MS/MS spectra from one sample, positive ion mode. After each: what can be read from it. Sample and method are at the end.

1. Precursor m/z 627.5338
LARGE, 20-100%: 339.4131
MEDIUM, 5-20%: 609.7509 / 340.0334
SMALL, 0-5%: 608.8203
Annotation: Ion formula C41H71O4+; adduct and structure open. This scan alone may not settle the call. Much of the strong signal is not assigned to this ion. Eluted at 3024 s.

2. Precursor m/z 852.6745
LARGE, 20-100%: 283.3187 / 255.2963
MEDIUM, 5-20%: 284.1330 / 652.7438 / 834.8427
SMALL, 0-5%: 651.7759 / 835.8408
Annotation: Ion formula C46H94NO12+; adduct and structure open. This scan alone may not settle the call. Much of the strong signal is not assigned to this ion. Eluted at 3081 s.

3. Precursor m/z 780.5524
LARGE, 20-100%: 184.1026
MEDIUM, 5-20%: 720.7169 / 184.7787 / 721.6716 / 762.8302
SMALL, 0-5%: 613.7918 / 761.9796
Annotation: Ion formula probably C44H79NO8P+. Eluted at 3025 s.

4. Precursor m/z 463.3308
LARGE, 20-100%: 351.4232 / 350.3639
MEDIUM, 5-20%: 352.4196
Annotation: Ion formula C30H43N2O2+; adduct and structure open. This scan alone may not settle the call. Eluted at 3149 s.

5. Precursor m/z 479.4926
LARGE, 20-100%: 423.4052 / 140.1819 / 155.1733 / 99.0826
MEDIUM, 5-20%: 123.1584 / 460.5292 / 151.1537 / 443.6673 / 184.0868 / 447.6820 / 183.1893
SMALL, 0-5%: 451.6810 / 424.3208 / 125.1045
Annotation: Ion formula C31H63N2O+; adduct and structure open. This scan alone may not settle the call. Much of the strong signal is not assigned to this ion. Eluted at 3102 s.

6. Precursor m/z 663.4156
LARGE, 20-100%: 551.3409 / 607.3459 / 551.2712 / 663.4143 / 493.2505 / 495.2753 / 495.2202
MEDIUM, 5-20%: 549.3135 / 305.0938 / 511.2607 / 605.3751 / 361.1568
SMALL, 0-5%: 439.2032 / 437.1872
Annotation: Ion formula probably C32H55N8O7+. This spectrum alone may not be enough to confirm it. Eluted at 3115 s.
Fragment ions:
  663.4143 C32H55N8O7+ (precursor)
  605.3751 C29H49N8O6+ (loss of C3H6O)
  551.3409 C28H47N4O7+ (loss of C4H8N4)
  549.3135 C25H41N8O6+ (loss of C7H14O)
  511.2607 C21H35N8O7+ (loss of C11H20)
  493.2505 C21H33N8O6+ (loss of C11H22O)
  439.2032 C17H27N8O6+
  437.1872 C17H25N8O6+

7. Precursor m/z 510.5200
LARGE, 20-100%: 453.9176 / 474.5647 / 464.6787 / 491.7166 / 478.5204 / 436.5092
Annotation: Reads as inorganic or metal-containing ion. Eluted at 3144 s.

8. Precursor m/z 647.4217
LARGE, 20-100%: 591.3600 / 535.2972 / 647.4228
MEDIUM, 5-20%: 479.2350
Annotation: Neutral losses: C4H8 to 591.3600. Candidate ion formulas, none certain: C30H63O14+ (score 0.39, explains 96%). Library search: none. Eluted at 3014 s.

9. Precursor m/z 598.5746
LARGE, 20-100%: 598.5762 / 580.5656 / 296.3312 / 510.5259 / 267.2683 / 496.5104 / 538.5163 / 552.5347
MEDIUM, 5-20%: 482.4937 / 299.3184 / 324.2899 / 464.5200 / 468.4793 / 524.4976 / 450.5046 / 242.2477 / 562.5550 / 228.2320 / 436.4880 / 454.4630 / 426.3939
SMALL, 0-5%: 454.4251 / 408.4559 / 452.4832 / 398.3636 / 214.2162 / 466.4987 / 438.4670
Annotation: Likely the lipid Cer 37:0;O3 (C37H75NO4, [M+H]+). Eluted at 3143 s.
Fragment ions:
  598.5762 C37H76NO4+ (precursor)
  580.5656 C37H74NO3+ (loss of H2O)
  562.5550 C37H72NO2+ (loss of 2 H2O)
  552.5347 C35H70NO3+ (loss of C2H6O)
  538.5163 C34H68NO3+ (loss of C3H8O)
  510.5259 C33H68NO2+ (loss of C4H8O2)
  496.5104 C32H66NO2+ (loss of C5H10O2)
  482.4937 C31H64NO2+ (loss of C6H12O2)
  468.4793 C30H62NO2+ (loss of C7H14O2)
  466.4987 C31H64NO+ (loss of C6H12O3)
  464.5200 C32H66N+ (loss of C5H10O4)
  454.4630 C29H60NO2+ (loss of C8H16O2)
  454.4251 C28H56NO3+ (loss of C9H20O)
  452.4832 C30H62NO+ (loss of C7H14O3)
  450.5046 C31H64N+ (loss of C6H12O4)
  438.4670 C29H60NO+ (loss of C8H16O3)
  436.4880 C30H62N+ (loss of C7H14O4)
  426.3939 C26H52NO3+ (loss of C11H24O)
  408.4559 C28H58N+ (loss of C9H18O4)
  398.3636 C24H48NO3+
  324.2899 C20H38NO2+
  296.3312 C20H42N+
  267.2683 C18H35O+
  242.2477 C15H32NO+
  228.2320 C14H30NO+
  214.2162 C13H28NO+

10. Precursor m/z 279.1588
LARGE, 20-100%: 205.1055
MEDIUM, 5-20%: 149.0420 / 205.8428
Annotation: Ion formula probably C16H23O4+. This scan alone may not settle the call. Much of the strong signal is not assigned to this ion. Eluted at 3039 s.

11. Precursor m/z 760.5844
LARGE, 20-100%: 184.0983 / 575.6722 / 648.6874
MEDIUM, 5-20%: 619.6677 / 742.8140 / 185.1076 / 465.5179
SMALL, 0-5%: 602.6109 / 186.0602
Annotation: Ion formula probably C42H83NO8P+. This scan alone may not settle the call. Eluted at 3037 s.

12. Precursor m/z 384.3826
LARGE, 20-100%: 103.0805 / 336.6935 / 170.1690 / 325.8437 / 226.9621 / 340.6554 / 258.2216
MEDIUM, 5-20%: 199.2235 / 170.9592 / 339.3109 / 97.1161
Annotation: Ion formula probably C24H50NO2+. Much of the strong signal is not assigned to this ion. Eluted at 3055 s.

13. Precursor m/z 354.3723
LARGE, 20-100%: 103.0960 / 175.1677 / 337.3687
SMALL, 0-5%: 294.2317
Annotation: Ion formula probably C23H48NO+. Much of the strong signal is not assigned to this ion. Eluted at 3083 s.

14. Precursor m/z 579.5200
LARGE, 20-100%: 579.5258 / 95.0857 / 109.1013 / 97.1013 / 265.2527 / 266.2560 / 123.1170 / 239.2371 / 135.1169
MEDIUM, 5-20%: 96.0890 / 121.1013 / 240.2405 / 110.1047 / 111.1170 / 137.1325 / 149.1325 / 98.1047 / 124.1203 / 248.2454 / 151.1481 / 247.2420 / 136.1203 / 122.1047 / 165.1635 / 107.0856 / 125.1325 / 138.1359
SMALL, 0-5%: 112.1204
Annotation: By mass alone: 165.1635 C12H21+, 151.1481 C11H19+, 149.1325 C11H17+, 137.1325 C10H17+, 135.1169 C10H15+, 125.1325 C9H17+, 123.1170 C9H15+, 121.1013 C9H13+, 111.1170 C8H15+, 109.1013 C8H13+, 107.0856 C8H11+, 97.1013 C7H13+, 95.0857 C7H11+. No confident formula. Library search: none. Eluted at 3065 s.

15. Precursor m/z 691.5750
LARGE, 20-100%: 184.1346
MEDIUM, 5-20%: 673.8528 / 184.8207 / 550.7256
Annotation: Reads as inorganic or metal-containing ion. Eluted at 3066 s.

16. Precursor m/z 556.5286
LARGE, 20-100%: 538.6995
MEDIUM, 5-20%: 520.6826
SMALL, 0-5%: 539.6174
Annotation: Ion formula probably C34H70NO4+. Much of the strong signal is not assigned to this ion. Eluted at 3087 s.

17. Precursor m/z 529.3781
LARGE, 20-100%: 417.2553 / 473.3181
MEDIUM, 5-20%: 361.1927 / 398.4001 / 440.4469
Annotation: Ion C33H54O3P+, likely [M+H]+ of C33H53O3P; structure open. Class: Benzene and substituted derivatives. Eluted at 3077 s.
Fragment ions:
  473.3181 C29H46O3P+ (loss of C4H8)
  417.2553 C25H38O3P+ (loss of C8H16)
  361.1927 C21H30O3P+ (loss of C12H24)

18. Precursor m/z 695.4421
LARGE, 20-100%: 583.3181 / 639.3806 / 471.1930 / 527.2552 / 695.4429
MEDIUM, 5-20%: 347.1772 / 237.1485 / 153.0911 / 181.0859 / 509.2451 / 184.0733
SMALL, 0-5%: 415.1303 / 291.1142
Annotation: Neutral losses: C4H8 to 639.3806. Candidate ion formulas, none certain: C42H64O6P+ (score 0.11, explains 100%). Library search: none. Eluted at 3043 s.

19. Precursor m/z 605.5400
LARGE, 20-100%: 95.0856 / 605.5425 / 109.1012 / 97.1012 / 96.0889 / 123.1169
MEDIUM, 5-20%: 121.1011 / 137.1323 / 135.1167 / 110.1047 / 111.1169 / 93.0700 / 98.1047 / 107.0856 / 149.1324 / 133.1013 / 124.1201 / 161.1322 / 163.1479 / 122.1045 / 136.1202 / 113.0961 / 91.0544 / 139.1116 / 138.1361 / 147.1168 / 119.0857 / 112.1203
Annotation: By mass alone: 163.1479 C12H19+, 161.1322 C12H17+, 149.1324 C11H17+, 147.1168 C11H15+, 137.1323 C10H17+, 135.1167 C10H15+, 133.1013 C10H13+, 123.1169 C9H15+, 121.1011 C9H13+, 119.0857 C9H11+, 111.1169 C8H15+, 109.1012 C8H13+, 107.0856 C8H11+, 97.1012 C7H13+, 95.0856 C7H11+, 93.0700 C7H9+, 91.0544 C7H7+. Candidate ion formulas, none certain: C41H69N2O+ (score 0.50, explains 75%); C39H74O2P+ (score 0.50, explains 75%). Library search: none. Eluted at 3107 s.

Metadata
Organism: Homo sapiens
Instrument: LTQ Orbitrap Velos
Study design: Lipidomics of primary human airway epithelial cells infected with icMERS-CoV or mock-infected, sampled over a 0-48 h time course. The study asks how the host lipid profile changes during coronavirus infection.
Treatment: icMERS-CoV infection
Method: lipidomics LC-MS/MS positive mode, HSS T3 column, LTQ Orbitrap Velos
Time: 12 h
Material: primary human airway epithelial cells
Project: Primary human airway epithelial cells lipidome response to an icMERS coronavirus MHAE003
